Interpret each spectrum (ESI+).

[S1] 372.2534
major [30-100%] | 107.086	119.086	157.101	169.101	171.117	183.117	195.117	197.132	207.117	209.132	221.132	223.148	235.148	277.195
[M+H]+ of C23H33NO3; a weak lead is CC(=O)NCC(O)CCCC=C(C)C=C(C)c1ccc(C)cc1C=CCO or something close to it. Estimated probability 0.50. RT 6.0 min.
Structure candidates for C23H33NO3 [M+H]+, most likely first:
- CC(=O)NCC(O)CCCC=C(C)C=C(C)c1ccc(C)cc1C=CCO (0.14)
- not listed (0.86)

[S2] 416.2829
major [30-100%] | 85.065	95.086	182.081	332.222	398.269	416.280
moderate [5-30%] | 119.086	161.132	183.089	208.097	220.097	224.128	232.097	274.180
[M+H]+ of C25H37NO4; probably Piericidin-A1-CD, CC=C(C)C(O)C(C)C=C(C)C=CCC(C)=CCc1[nH]c(OC)c(OC)c(=O)c1C or a near isomer. Likely class: Prenol lipids. Estimated probability 0.76. RT 5.9 min.
Structure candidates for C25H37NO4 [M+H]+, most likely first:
- Piericidin-A1-CD, CC=C(C)C(O)C(C)C=C(C)C=CCC(C)=CCc1[nH]c(OC)c(OC)c(=O)c1C (0.40)
- CC=C(C)C(O)C(C)C=CC(C)=CCC(C)=CCc1[nH]c(OC)c(OC)c(=O)c1C (0.08)
- COc1[nH]c(CC=C(C)CC=CC(C)=CC(C)C=C(C)C(C)O)c(C)c(=O)c1OC (0.06)
- CC=CC(OC)C(C)C=C(C)C=CCC(C)=CCc1[nH]c(OC)c(OC)c(=O)c1C (0.06)
- not listed (0.40)

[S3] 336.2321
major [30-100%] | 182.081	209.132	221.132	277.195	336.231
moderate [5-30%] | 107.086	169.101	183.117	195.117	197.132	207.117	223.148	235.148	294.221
Neutral losses: C2H2O to 294.221. Tentative composition C23H30NO+. Estimated probability 0.78. RT 6.0 min.

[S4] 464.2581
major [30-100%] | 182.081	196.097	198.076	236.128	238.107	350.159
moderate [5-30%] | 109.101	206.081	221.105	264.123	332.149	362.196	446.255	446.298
By mass alone: 109.101 C8H13+. Formula candidates: C24H38N3O4S+, score 0.09. RT 6.0 min.

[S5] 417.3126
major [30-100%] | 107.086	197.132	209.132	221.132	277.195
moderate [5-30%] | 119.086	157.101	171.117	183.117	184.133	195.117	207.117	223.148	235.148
By mass alone: 171.117 C13H15+, 157.101 C12H13+, 119.086 C9H11+, 107.086 C8H11+. Formula candidates: C25H41N2O3+, score 0.21. RT 6.1 min.

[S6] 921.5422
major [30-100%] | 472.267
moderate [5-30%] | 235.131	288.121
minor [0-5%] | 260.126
Ion C50H78N2NaO12+, likely [2M+Na]+ of C25H39NO6; structure open. Another ion of the same compound would help confirm this. Estimated probability 0.85. RT 6.0 min.

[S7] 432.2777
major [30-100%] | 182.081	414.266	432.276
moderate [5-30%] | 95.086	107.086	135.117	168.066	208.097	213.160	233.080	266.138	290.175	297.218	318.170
Neutral losses: H2O to 414.266. Ion C25H38NO5+, likely [M+H]+ of C25H37NO5; structure open. Estimated probability 0.89. RT 6.0 min.

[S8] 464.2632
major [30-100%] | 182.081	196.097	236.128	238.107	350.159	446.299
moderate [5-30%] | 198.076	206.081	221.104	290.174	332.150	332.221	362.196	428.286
Neutral losses: C5H8O4 to 332.221. Tentative composition C25H38NO7+. Estimated probability 0.74. RT 6.0 min.

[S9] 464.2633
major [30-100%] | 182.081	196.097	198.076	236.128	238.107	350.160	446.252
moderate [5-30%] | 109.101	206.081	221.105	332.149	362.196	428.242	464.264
Neutral losses: H2O to 446.252, 2 H2O to 428.242. Tentative composition C25H38NO7+. Estimated probability 0.74. RT 5.9 min.

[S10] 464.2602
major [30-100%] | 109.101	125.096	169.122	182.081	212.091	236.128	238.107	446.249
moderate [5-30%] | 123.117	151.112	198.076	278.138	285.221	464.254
Neutral losses: H2O to 446.249. By mass alone: 123.117 C9H15+, 109.101 C8H13+. RT 6.2 min.

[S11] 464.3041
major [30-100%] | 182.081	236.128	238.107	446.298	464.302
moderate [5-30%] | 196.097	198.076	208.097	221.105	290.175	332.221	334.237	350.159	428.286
Tentative composition C26H42NO6+. Estimated probability 0.65. RT 6.0 min.

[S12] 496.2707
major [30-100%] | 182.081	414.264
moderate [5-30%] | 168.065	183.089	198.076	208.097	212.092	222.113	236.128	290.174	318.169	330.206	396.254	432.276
Formula candidates: C29H38NO6+, score 0.77; C26H42NO6S+, score 0.22. The first would be C29H37NO6 as [M+H]+. RT 5.9 min.

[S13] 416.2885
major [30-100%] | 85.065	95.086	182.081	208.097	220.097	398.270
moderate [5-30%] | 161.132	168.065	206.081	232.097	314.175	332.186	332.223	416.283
By mass alone: 161.132 C12H17+, 95.086 C7H11+, 85.065 C5H9O+. RT 5.9 min.

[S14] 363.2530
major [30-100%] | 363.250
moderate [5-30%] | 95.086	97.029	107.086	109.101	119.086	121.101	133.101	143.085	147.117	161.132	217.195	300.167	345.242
Neutral losses: H2O to 345.242, C6H10O4 to 217.195. By mass alone: 161.132 C12H17+, 143.085 C11H11+, 133.101 C10H13+, 119.086 C9H11+, 109.101 C8H13+. RT 6.2 min.

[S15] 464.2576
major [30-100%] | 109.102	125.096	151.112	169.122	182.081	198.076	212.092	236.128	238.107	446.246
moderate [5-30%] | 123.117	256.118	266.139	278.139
Neutral losses: H2O to 446.246. By mass alone: 123.117 C9H15+, 109.102 C8H13+. Formula candidates: C24H38N3O4S+, score 0.38; C25H39NO5P+, score 0.21. RT 6.1 min.

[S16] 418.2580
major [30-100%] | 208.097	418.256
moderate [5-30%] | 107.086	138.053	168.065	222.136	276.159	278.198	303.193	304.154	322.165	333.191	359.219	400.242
By mass alone: 107.086 C8H11+. RT 6.0 min.

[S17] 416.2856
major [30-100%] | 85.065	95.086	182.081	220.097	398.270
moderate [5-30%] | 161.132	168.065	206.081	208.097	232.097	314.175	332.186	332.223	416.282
By mass alone: 161.132 C12H17+, 95.086 C7H11+, 85.065 C5H9O+. RT 5.9 min.

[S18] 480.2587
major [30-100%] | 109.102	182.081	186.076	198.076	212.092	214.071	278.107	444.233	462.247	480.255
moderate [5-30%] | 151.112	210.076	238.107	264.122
Neutral losses: H2O to 462.247. By mass alone: 109.102 C8H13+. RT 6.0 min.

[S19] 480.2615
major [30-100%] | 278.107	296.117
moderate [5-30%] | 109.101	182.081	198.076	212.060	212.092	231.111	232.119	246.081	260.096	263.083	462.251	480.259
Neutral losses: H2O to 462.251. By mass alone: 109.101 C8H13+. Formula candidates: C22H42NO8S+, score 0.11. RT 6.0 min.

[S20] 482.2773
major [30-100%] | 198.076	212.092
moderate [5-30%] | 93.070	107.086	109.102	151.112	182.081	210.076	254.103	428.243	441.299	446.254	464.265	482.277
Tentative composition C25H40NO8+. Estimated probability 0.82. RT 5.9 min.

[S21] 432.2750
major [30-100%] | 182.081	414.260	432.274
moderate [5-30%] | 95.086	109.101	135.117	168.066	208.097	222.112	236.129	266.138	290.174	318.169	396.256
Ion C25H38NO5+, likely [M+H]+ of C25H37NO5; structure open. Estimated probability 0.89. RT 6.1 min.

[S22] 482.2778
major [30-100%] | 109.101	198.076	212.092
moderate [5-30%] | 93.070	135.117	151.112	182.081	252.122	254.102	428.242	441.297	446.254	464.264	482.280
Tentative composition C25H40NO8+. Estimated probability 0.82. RT 5.8 min.

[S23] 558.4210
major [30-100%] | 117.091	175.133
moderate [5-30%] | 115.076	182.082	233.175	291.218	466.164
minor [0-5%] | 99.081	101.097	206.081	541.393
[M+NH4]+ of C27H56O10; best candidate, uncertain: PPG (9), CC(O)COC(C)COC(C)COC(C)COC(C)COC(C)COC(C)COC(C)COC(C)CO. Likely class: Organooxygen compounds. Estimated probability 0.66. RT 5.9 min.
Structure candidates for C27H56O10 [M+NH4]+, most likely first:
- PPG (9), CC(O)COC(C)COC(C)COC(C)COC(C)COC(C)COC(C)COC(C)COC(C)CO (0.66)
- not listed (0.34)

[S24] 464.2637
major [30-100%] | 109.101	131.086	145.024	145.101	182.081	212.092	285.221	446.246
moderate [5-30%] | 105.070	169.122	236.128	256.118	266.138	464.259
By mass alone: 145.101 C11H13+, 131.086 C10H11+, 109.101 C8H13+, 105.070 C8H9+. Formula candidates: C25H38NO7+, score 0.41. RT 6.2 min.

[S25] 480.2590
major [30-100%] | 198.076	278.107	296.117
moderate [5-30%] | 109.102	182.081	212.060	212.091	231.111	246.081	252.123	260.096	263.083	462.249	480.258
Neutral losses: H2O to 462.249. By mass alone: 109.102 C8H13+. RT 6.1 min.

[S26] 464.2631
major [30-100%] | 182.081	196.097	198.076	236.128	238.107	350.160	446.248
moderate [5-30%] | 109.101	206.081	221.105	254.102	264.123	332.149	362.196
Tentative composition C25H38NO7+. Estimated probability 0.74. RT 6.0 min.

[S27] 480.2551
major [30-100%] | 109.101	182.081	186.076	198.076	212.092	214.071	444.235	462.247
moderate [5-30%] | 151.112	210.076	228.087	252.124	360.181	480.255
Neutral losses: H2O to 462.247, 2 H2O to 444.235. By mass alone: 109.101 C8H13+. RT 6.0 min.

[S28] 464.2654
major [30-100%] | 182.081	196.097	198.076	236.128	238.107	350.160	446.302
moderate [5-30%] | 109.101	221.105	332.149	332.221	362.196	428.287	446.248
Tentative composition C25H38NO7+. Estimated probability 0.74. RT 6.0 min.

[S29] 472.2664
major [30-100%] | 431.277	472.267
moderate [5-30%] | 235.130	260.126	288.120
Ion formula C25H39NNaO6+; adduct and structure open. A better scan would help confirm this. RT 6.0 min.

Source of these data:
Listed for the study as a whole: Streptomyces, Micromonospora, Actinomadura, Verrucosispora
Instrument: Q Exactive
Study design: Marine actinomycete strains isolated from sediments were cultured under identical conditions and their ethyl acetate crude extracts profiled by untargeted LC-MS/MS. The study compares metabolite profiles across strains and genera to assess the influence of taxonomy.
Sample metadata: medium: medium A1; method: Q Exactive, C18, positive mode; material: bacterial culture crude extract; time: 7 days; strain: PTE-034; extract: ethyl acetate
Data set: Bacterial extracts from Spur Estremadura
